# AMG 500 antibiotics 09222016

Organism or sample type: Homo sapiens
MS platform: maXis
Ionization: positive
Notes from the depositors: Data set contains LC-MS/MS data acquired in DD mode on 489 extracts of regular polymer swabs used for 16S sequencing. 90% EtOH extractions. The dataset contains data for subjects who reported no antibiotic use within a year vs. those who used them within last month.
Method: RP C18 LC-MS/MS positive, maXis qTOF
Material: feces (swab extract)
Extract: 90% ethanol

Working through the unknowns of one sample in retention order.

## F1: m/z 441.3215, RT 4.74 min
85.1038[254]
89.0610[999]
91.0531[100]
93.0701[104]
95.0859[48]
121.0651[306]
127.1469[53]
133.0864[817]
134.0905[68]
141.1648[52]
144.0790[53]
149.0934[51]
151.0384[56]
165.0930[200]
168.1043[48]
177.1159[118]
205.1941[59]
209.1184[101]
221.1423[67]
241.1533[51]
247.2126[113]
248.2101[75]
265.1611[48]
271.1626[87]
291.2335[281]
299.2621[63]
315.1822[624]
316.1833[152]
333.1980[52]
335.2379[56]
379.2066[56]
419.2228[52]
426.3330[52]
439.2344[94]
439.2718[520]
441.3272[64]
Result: Tentative composition C25H45O6+. A better scan would help confirm this.

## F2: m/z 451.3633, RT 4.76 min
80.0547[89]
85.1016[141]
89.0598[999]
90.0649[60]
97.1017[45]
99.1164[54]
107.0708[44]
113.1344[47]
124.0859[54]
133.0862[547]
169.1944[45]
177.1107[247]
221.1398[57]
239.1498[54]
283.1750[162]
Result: [M+H]+ of C24H50O7; a weak lead is Hexaethylene glycol monododecyl ether, CCCCCCCCCCCCOCCOCCOCCOCCOCCOCCO or something close to it. Confidence 0.55.
Chance of each structure for C24H50O7 [M+H]+: Hexaethylene glycol monododecyl ether, CCCCCCCCCCCCOCCOCCOCCOCCOCCOCCO 0.55 | not listed 0.45

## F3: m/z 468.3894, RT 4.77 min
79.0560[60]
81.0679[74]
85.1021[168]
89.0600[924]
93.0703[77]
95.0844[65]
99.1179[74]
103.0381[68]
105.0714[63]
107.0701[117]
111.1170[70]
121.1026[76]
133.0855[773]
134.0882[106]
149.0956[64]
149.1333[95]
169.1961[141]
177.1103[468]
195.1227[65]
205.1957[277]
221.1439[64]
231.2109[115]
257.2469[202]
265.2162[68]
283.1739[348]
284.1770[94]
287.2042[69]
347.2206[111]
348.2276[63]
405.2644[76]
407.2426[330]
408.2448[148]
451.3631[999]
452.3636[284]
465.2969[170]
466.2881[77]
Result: Precursor loses NH3 to 451.3631. Main product ions: 451.3631 C24H51O7+, 283.1739 C12H27O7+, 205.1957 C15H25+. [M+NH4]+ of C24H50O7; a weak lead is Hexaethylene glycol monododecyl ether, CCCCCCCCCCCCOCCOCCOCCOCCOCCOCCO or something close to it. Confidence 0.50.
Chance of each structure for C24H50O7 [M+NH4]+: Hexaethylene glycol monododecyl ether, CCCCCCCCCCCCOCCOCCOCCOCCOCCOCCO 0.40 | not listed 0.60

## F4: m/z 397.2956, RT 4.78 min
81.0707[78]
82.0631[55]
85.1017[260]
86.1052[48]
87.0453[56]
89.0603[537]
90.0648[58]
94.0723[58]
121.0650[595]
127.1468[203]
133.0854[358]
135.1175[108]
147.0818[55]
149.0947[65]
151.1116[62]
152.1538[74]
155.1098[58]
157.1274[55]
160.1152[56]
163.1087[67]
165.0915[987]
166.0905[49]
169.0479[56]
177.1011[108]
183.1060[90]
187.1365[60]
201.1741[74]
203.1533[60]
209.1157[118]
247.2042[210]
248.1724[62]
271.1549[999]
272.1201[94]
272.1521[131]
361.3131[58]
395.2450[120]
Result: Fragment formulas: 271.1549 C14H23O5+, 165.0915 C10H13O2+, 121.0650 C8H9O+, 85.1017 C6H13+. [M+H]+ of C23H40O5; a weak lead is CCCCCCC(C)(C)c1ccc(OCCOCCOCCOCCO)cc1 or something close to it. Confidence 0.51.
Chance of each structure for C23H40O5 [M+H]+: CCCCCCC(C)(C)c1ccc(OCCOCCOCCOCCO)cc1 0.38 | CCCC(C)(CC(C)C)c1ccc(OCCOCCOCCOCCO)cc1 0.05 | CCC(C)CCC(CC)c1ccc(OCCOCCOCCOCCO)cc1 0.04 | not listed 0.53

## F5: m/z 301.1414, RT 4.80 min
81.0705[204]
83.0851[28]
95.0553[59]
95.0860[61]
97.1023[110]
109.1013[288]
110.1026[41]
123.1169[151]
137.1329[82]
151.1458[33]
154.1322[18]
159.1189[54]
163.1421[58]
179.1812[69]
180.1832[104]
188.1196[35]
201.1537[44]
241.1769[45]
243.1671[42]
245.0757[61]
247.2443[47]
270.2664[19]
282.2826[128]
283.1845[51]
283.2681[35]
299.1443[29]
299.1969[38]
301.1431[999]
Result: Tentative composition C16H22NaO4+.

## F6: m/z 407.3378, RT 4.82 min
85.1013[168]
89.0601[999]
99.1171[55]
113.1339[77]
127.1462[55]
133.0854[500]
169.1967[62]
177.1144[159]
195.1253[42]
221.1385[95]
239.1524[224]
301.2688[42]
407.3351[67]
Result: Tentative composition C22H47O6+. A better scan would help confirm this. Confidence 0.77.
Chance of each structure for C22H46O6 [M+H]+: Laureth-5, CCCCCCCCCCCCOCCOCCOCCOCCOCCO 0.30 | CCCCCCCCC(C)CCOCCOCCOCCOCCOCCO 0.04 | CCC(CC)CCCCCCCOCCOCCOCCOCCOCCO 0.03 | CCCC(C)CCCCCCCOCCOCCOCCOCCOCCO 0.03 | CCCCCCCCCC(C)COCCOCCOCCOCCOCCO 0.03 | not listed 0.57

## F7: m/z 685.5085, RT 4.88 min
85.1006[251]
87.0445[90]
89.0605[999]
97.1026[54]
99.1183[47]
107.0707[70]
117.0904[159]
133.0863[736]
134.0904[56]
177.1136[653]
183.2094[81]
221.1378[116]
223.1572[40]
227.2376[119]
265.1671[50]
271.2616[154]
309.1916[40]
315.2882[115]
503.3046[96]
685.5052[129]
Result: [M+H]+ of C35H72O12; a weak lead is CCCCCCCCCCCCCOCCOCCOCCOCCOCCOCCOCCOCCOCCOCCOCCO or something close to it. Confidence 0.51.
Chance of each structure for C35H72O12 [M+H]+: CCCCCCCCCCCCCOCCOCCOCCOCCOCCOCCOCCOCCOCCOCCOCCO 0.37 | CC(C)CCCCCCCCCCOCCOCCOCCOCCOCCOCCOCCOCCOCCOCCOCCO 0.04 | not listed 0.59

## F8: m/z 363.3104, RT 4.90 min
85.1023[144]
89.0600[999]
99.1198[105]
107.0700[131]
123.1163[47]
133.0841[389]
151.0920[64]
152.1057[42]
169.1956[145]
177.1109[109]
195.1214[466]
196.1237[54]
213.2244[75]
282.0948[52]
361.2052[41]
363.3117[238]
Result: [M+H]+ of C20H42O5; a weak lead is 3,6,9,12-Tetraoxatetracosan-1-ol, CCCCCCCCCCCCOCCOCCOCCOCCO or something close to it. Likely class: Organooxygen compounds. A better scan would help confirm this. Confidence 0.55.
Chance of each structure for C20H42O5 [M+H]+: 3,6,9,12-Tetraoxatetracosan-1-ol, CCCCCCCCCCCCOCCOCCOCCOCCO 0.27 | 2-[2-[2-[2-(3-methylundecoxy)ethoxy]ethoxy]ethoxy]ethanol, CCCCCCCCC(C)CCOCCOCCOCCOCCO 0.03 | not listed 0.70
